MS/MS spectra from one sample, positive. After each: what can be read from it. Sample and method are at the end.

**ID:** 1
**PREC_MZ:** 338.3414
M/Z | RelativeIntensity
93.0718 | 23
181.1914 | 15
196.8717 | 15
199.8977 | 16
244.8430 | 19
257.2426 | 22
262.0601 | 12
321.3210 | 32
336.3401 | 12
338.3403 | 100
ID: Best ion formula, uncertain: C22H44NO+. This scan alone may not settle the call. Much of the strong signal is not assigned to this ion. Retention time: 9.0 min.

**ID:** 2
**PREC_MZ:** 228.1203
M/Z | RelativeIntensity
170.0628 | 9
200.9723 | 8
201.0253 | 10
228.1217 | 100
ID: Composition C9H19NNaO4+; not identified further. Another ion of the same compound would help confirm this. Retention time: 9.1 min.

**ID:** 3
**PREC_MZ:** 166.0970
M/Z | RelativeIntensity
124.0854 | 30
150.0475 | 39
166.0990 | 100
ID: Ion C8H12N3O+, likely [M+H]+ of C8H11N3O; structure open. Retention time: 9.2 min.

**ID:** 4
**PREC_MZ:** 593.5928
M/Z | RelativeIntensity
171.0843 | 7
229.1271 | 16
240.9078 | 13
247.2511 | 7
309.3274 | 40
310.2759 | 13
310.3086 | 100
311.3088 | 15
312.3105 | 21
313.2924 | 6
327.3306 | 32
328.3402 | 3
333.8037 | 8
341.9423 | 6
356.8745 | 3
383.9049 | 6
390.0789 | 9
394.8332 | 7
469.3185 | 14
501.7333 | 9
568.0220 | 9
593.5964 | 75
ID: Best ion formula, uncertain: C38H77N2O2+. This scan alone may not settle the call. Estimated probability 0.73. Retention time: 9.3 min.
Structure candidates for C38H76N2O2 [M+H]+, most likely first: CCCCCCCCCCCCCCCCCC(=O)NCCNC(=O)CCCCCCCCCCCCCCCCC, p=27%; CC(C)CCCCCCCCCCCCCCC(=O)NCCNC(=O)CCCCCCCCCCCCCCC(C)C, p=4%; other, p=69%
Assigned peaks: m/z 593.5964 C38H77N2O2+ (precursor); m/z 311.3088 C19H39N2O+; m/z 310.3086 C20H40NO+; m/z 310.2759 C19H36NO2+; m/z 309.3274 C20H41N2+

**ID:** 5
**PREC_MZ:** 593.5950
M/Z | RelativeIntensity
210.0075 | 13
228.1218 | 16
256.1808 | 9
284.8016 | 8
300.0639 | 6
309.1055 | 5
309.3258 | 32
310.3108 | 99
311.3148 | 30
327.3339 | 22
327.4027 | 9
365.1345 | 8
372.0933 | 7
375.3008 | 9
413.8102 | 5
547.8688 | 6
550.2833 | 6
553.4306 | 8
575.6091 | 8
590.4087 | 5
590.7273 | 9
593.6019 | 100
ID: [M+H]+ of C38H76N2O2; a weak lead is CCCCCCCCCCCCCCCCCC(=O)NCCNC(=O)CCCCCCCCCCCCCCCCC or something close to it. This scan alone may not settle the call. Estimated probability 0.53. Retention time: 9.3 min.
Structure candidates for C38H76N2O2 [M+H]+, most likely first: CCCCCCCCCCCCCCCCCC(=O)NCCNC(=O)CCCCCCCCCCCCCCCCC, p=53%; other, p=47%
Assigned peaks: m/z 593.6019 C38H77N2O2+ (precursor); m/z 327.3339 C20H43N2O+; m/z 310.3108 C20H40NO+; m/z 309.3258 C20H41N2+

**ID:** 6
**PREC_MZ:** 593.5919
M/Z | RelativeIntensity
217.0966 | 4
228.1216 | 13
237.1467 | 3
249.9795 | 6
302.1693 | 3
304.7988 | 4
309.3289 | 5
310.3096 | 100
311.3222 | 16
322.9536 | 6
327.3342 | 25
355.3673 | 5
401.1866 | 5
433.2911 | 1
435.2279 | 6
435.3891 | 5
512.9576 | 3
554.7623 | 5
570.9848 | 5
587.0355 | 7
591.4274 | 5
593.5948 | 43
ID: Best ion formula, uncertain: C38H77N2O2+. Estimated probability 0.53. Retention time: 9.3 min.
Structure candidates for C38H76N2O2 [M+H]+, most likely first: CCCCCCCCCCCCCCCCCC(=O)NCCNC(=O)CCCCCCCCCCCCCCCCC, p=46%; other, p=54%
Assigned peaks: m/z 593.5948 C38H77N2O2+ (precursor); m/z 355.3673 C22H47N2O+; m/z 327.3342 C20H43N2O+; m/z 310.3096 C20H40NO+; m/z 309.3289 C20H41N2+

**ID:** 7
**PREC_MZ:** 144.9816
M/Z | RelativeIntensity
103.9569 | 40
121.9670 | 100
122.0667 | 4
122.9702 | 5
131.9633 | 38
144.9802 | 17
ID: Likely inorganic or metal-containing ion. Estimated probability 0.80. Retention time: 9.3 min.

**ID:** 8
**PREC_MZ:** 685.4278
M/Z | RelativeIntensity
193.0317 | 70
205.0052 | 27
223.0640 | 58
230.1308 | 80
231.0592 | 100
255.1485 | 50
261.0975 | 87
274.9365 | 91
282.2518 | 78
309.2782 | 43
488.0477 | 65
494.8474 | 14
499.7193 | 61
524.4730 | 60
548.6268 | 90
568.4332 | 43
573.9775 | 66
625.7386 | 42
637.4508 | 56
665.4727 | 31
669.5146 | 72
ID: Best ion formula, uncertain: C42H63NaO4P+. Another ion of the same compound would help confirm this. Retention time: 9.4 min.

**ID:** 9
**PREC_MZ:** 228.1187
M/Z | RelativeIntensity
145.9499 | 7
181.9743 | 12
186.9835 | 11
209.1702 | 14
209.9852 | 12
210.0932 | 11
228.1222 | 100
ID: Composition C9H19NNaO4+; not identified further. Another ion of the same compound would help confirm this. Retention time: 9.6 min.

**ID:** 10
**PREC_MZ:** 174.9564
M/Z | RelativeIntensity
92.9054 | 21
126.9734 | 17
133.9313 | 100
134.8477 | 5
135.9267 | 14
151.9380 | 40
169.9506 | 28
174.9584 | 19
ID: Likely inorganic or metal-containing ion. Estimated probability 0.80. Retention time: 9.7 min.

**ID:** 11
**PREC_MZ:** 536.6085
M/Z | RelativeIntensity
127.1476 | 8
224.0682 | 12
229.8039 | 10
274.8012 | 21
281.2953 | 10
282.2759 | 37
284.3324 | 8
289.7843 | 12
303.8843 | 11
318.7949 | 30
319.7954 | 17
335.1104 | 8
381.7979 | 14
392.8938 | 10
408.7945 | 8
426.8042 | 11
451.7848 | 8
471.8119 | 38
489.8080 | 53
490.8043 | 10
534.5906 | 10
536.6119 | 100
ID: Best ion formula, uncertain: C37H78N+. This scan alone may not settle the call. Much of the strong signal is not assigned to this ion. Retention time: 9.7 min.

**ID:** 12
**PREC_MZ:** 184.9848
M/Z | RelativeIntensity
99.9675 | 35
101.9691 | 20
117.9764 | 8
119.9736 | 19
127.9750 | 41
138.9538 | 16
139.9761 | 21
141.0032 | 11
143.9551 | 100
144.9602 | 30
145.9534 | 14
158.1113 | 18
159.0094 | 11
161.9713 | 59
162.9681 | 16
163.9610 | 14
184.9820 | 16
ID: Likely inorganic or metal-containing ion. This scan alone may not settle the call. Estimated probability 0.78. Retention time: 9.7 min.

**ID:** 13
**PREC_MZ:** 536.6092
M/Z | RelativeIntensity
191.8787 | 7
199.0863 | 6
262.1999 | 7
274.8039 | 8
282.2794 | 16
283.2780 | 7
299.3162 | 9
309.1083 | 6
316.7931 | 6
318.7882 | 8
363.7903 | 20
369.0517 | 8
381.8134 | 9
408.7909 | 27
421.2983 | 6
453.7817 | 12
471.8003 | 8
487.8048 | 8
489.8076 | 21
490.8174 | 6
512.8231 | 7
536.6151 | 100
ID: Best ion formula, uncertain: C37H78N+. This scan alone may not settle the call. Retention time: 9.8 min.

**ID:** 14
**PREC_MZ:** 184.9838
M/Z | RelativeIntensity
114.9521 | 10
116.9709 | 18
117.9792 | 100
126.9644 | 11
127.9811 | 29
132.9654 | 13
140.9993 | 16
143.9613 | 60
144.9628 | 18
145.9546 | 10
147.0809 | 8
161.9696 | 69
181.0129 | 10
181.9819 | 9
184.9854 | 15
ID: Likely inorganic or metal-containing ion. Estimated probability 0.80. Retention time: 9.8 min.

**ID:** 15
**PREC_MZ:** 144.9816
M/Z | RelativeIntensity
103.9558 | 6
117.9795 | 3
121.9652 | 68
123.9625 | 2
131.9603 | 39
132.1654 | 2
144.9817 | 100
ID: Likely inorganic or metal-containing ion. Estimated probability 0.80. Retention time: 9.9 min.

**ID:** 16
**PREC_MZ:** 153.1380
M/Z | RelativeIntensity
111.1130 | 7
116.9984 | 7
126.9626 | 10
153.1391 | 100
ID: Best ion formula, uncertain: C9H17N2+. This scan alone may not settle the call. Retention time: 9.9 min.

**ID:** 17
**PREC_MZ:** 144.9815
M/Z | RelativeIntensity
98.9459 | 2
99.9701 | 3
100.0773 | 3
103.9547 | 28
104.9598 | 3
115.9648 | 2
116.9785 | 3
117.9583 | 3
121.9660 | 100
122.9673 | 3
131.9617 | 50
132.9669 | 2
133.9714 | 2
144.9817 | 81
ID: Likely inorganic or metal-containing ion. Estimated probability 0.80. Retention time: 9.9 min.

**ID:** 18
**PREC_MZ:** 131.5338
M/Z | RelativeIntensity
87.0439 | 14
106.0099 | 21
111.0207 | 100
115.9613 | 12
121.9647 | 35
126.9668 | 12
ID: Likely inorganic or metal-containing ion. This scan alone may not settle the call. Estimated probability 0.72. Retention time: 9.9 min.

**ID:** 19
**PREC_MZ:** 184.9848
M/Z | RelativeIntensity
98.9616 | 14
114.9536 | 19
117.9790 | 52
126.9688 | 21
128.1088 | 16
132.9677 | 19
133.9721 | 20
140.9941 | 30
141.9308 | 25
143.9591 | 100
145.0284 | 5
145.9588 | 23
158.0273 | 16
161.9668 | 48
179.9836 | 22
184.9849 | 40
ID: Likely inorganic or metal-containing ion. This scan alone may not settle the call. Estimated probability 0.77. Retention time: 9.9 min.

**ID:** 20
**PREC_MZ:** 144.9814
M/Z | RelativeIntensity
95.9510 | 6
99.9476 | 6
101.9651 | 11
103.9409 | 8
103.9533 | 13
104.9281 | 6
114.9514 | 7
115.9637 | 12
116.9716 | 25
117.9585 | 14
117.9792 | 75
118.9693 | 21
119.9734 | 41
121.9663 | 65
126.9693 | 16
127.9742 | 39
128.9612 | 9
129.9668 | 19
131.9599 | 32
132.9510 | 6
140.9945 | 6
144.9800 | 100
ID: Likely inorganic or metal-containing ion. Estimated probability 0.80. Retention time: 10.0 min.

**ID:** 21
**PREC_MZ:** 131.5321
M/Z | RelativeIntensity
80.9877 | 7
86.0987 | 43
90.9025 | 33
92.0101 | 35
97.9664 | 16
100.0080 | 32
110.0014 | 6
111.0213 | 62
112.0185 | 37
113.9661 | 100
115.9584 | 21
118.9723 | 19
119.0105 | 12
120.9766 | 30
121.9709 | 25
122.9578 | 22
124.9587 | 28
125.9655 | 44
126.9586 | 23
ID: Likely inorganic or metal-containing ion. This scan alone may not settle the call. Estimated probability 0.70. Retention time: 10.0 min.

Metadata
Acquired on: maXis
Run details: run type: blank
Dataset: skin swabs
Repository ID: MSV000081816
